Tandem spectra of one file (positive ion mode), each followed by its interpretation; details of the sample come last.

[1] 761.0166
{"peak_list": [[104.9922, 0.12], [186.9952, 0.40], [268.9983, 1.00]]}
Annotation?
Reads as salt cluster ion (C18H27O18Na10+). Elutes at 3.3 min.

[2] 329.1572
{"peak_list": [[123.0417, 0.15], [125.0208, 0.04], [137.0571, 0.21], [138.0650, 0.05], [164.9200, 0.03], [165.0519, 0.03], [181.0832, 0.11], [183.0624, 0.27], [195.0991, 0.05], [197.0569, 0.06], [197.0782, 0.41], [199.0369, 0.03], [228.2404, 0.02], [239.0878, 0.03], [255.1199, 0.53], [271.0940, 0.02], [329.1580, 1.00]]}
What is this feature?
Best ion formula, uncertain: C14H26NaO7+. This scan alone may not settle the call. Elutes at 3.4 min.
Annotated peaks: 329.1580 precursor; 255.1199 C11H20NaO5+; 239.0878 C10H16NaO5+; 197.0782 C8H14NaO4+; 195.0991 C9H16NaO3+; 183.0624 C7H12NaO4+; 181.0832 C8H14NaO3+; 165.0519 C7H10NaO3+; 137.0571 C6H10NaO2+; 125.0208 C4H6NaO3+; 123.0417 C5H8NaO2+

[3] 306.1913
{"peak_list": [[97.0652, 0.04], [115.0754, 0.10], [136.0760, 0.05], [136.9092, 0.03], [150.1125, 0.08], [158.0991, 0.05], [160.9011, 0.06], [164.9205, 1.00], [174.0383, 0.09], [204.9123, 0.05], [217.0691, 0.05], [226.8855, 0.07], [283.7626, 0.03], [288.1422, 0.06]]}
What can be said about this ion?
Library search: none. No confident formula. Fragments with one fitting formula: 150.1125 C6H16NO3+, 115.0754 C6H11O2+. Elutes at 3.4 min.

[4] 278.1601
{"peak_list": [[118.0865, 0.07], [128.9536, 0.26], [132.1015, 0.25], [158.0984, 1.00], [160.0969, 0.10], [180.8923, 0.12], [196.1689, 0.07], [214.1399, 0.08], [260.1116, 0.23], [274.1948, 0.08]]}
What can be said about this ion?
Best ion formula, uncertain: C12H24NO6+. Another ion of the same compound would help confirm this. Elutes at 3.5 min.

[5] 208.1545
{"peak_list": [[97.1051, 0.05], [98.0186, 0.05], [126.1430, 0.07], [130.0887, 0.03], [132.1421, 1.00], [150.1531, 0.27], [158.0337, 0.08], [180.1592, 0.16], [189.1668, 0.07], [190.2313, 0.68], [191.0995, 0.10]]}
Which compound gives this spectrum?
Ion formula C9H22NO4+; adduct and structure open. This scan alone may not settle the call. Much of the strong signal is not assigned to this ion. Elutes at 3.5 min.

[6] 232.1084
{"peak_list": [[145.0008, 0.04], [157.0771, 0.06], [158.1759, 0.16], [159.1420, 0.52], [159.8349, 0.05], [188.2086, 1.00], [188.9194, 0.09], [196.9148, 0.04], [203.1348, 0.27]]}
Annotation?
Best ion formula, uncertain: C12H14N3O2+. This scan alone may not settle the call. Much of the strong signal is not assigned to this ion. Elutes at 3.7 min.

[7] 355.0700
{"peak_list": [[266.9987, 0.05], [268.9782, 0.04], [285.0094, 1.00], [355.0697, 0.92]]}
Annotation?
Likely siloxane background ion. Elutes at 3.7 min.

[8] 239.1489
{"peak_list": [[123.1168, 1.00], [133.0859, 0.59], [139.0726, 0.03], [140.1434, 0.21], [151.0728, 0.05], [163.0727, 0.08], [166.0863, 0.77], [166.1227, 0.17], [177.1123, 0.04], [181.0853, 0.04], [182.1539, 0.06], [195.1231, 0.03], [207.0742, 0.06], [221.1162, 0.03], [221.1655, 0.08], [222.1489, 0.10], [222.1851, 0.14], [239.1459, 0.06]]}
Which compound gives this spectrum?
Likely pentaethylene glycol, OCCOCCOCCOCCOCCO (C10H22O6, [M+H]+). Class: Organooxygen compounds. Elutes at 3.9 min.
Ranked candidates for C10H22O6 [M+H]+: pentaethylene glycol, OCCOCCOCCOCCOCCO, p=0.75; something else, p=0.25
Annotated peaks: 177.1123 C8H17O4+; 133.0859 C6H13O3+; 123.1168 C9H15+

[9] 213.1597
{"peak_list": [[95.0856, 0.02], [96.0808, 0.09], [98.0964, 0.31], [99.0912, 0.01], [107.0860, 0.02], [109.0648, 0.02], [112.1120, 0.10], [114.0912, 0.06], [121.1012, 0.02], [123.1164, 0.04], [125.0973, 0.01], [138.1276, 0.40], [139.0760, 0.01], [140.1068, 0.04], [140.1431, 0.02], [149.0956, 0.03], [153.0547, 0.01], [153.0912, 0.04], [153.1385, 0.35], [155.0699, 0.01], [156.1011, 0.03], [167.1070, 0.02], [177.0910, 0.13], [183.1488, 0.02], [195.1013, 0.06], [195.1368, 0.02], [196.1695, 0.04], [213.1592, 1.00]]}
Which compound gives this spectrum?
Best ion formula, uncertain: C11H21N2O2+. Elutes at 4.0 min.
Annotated peaks: 213.1592 precursor; 167.1070 C10H15O2+; 156.1011 C8H14NO2+; 153.1385 C9H17N2+; 153.0912 C9H13O2+; 149.0956 C10H13O+; 140.1431 C9H18N+; 140.1068 C8H14NO+; 138.1276 C9H16N+; 123.1164 C9H15+; 121.1012 C9H13+; 114.0912 C6H12NO+; 112.1120 C7H14N+; 109.0648 C7H9O+; 107.0860 C8H11+; 98.0964 C6H12N+; 96.0808 C6H10N+; 95.0856 C7H11+

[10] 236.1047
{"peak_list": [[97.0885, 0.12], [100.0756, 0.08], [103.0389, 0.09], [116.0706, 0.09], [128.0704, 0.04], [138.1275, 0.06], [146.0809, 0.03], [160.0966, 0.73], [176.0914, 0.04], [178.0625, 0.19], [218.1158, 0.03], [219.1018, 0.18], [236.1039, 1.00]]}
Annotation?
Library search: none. No confident formula. Fragments with one fitting formula: 138.1275 C9H16N+, 116.0706 C5H10NO2+, 103.0389 C4H7O3+. Elutes at 4.0 min.

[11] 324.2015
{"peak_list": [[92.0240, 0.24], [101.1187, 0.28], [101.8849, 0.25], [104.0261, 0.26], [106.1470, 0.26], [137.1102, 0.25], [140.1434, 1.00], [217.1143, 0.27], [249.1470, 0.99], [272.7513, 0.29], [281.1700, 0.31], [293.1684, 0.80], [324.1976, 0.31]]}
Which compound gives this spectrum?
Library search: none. No confident formula. Fragments with one fitting formula: 140.1434 C9H18N+, 92.0240 C4H2N3+. Elutes at 4.1 min.

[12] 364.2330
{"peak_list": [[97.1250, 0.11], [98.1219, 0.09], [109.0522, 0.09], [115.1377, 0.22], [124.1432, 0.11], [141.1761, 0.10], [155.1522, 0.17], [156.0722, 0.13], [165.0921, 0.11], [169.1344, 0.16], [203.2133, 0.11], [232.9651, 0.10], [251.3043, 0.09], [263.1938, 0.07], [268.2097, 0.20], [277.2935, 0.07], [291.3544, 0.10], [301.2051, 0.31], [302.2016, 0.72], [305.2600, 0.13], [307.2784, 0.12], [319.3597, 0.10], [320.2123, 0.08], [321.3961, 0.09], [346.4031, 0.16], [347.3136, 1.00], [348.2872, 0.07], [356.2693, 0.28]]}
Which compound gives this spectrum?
Best ion formula, uncertain: C17H34NO7+. This scan alone may not settle the call. Much of the strong signal is not assigned to this ion. Elutes at 4.1 min.

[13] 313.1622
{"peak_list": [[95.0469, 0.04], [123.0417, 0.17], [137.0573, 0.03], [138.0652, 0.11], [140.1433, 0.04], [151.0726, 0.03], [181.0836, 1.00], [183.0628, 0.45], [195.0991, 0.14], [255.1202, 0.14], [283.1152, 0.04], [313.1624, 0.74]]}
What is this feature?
C14H26NaO6+; most likely C14H26O6 as [M+Na]+. No structure assigned. Elutes at 4.1 min.
Annotated peaks: 313.1624 precursor; 255.1202 C11H20NaO5+; 195.0991 C9H16NaO3+; 183.0628 C7H12NaO4+; 181.0836 C8H14NaO3+; 123.0417 C5H8NaO2+

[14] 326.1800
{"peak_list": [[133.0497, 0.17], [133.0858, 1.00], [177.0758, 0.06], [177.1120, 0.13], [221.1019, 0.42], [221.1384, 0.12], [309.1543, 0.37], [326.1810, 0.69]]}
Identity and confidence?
[M+NH4]+ of C13H24O8; best candidate, uncertain: 1,3,6,9,12,15,18-heptaoxacycloicosan-2-one, O=C1OCCOCCOCCOCCOCCOCCO1. Elutes at 4.2 min.
Ranked candidates for C13H24O8 [M+NH4]+: 1,3,6,9,12,15,18-heptaoxacycloicosan-2-one, O=C1OCCOCCOCCOCCOCCOCCO1, p=0.70; 1,4,7,10,13,16-hexaoxacyclooctadecane-2-carboxylic acid, O=C(O)C1COCCOCCOCCOCCOCCO1, p=0.05; something else, p=0.25
Annotated peaks: 326.1810 precursor; 309.1543 C13H25O8+; 221.1384 C10H21O5+; 221.1019 C9H17O6+; 177.1120 C8H17O4+; 177.0758 C7H13O5+; 133.0858 C6H13O3+; 133.0497 C5H9O4+

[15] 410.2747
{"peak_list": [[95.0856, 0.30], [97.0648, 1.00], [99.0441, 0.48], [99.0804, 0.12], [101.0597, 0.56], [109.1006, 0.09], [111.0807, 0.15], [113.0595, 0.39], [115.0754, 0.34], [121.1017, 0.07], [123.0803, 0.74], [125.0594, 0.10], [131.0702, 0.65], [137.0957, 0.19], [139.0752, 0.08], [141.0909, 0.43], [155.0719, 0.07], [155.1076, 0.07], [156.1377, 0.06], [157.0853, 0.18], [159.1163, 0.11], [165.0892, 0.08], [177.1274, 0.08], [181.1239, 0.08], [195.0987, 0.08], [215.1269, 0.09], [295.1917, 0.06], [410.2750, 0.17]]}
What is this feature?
C19H40NO8+; most likely C19H36O8 as [M+NH4]+. No structure assigned. Elutes at 4.2 min.
Annotated peaks: 410.2750 precursor; 295.1917 C17H27O4+; 215.1269 C11H19O4+; 177.1274 C12H17O+; 159.1163 C12H15+; 157.0853 C8H13O3+; 156.1377 C9H18NO+; 155.1076 C9H15O2+; 141.0909 C8H13O2+; 139.0752 C8H11O2+; 137.0957 C9H13O+; 131.0702 C6H11O3+; 125.0594 C7H9O2+; 123.0803 C8H11O+; 121.1017 C9H13+; 115.0754 C6H11O2+; 113.0595 C6H9O2+; 111.0807 C7H11O+; 109.1006 C8H13+; 101.0597 C5H9O2+; 99.0804 C6H11O+; 99.0441 C5H7O2+; 97.0648 C6H9O+; 95.0856 C7H11+

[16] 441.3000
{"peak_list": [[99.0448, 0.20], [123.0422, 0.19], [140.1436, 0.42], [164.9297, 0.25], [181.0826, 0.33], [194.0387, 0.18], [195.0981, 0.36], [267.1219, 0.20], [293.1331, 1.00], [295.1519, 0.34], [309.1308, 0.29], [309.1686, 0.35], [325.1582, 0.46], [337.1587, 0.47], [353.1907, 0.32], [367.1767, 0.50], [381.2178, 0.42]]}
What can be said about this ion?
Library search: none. No confident formula. Fragments with one fitting formula: 140.1436 C9H18N+, 99.0448 C5H7O2+. Elutes at 4.3 min.

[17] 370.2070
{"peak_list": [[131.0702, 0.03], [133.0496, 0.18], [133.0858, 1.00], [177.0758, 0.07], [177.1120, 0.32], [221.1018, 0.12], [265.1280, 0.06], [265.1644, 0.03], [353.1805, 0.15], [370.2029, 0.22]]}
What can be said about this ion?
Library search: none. Candidate ion formulas, none certain: C15H32NO9+ 0.88. The first would be C15H28O9 as [M+NH4]+. If C15H32NO9+: assigned ions: 353.1805 C15H29O9+, 265.1280 C11H21O7+, 221.1018 C9H17O6+, 177.1120 C8H17O4+, 177.0758 C7H13O5+, 133.0858 C6H13O3+, 133.0496 C5H9O4+. Mass differences fit NH3 to 353.1805. Elutes at 4.3 min.

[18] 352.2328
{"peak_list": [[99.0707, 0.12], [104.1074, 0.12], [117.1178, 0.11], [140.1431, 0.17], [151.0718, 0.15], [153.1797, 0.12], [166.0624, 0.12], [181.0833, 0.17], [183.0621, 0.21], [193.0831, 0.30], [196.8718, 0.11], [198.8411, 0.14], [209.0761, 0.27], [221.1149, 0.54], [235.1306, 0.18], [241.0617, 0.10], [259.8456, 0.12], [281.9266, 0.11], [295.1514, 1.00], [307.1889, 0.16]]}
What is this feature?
Ion formula C16H34NO7+; adduct and structure open. This scan alone may not settle the call. Much of the strong signal is not assigned to this ion. Elutes at 4.4 min.

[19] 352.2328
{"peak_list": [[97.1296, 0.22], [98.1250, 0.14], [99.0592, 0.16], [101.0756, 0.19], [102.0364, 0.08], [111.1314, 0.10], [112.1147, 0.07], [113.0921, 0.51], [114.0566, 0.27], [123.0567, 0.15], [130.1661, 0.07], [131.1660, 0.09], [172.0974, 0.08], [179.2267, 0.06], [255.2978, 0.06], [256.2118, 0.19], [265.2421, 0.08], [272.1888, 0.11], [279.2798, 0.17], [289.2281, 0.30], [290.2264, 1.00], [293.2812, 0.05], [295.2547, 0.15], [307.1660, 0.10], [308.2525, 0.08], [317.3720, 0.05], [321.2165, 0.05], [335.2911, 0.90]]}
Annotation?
Ion formula C16H34NO7+; adduct and structure open. This scan alone may not settle the call. Much of the strong signal is not assigned to this ion. Elutes at 4.4 min.

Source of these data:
Species: Homo sapiens
Instrument: LTQ Orbitrap Velos
Sample: method: lipidomics LC-MS/MS positive mode, HSS T3 column, LTQ Orbitrap Velos; time: 48 h; treatment: icMERS-CoV infection; material: primary human airway epithelial cells
Data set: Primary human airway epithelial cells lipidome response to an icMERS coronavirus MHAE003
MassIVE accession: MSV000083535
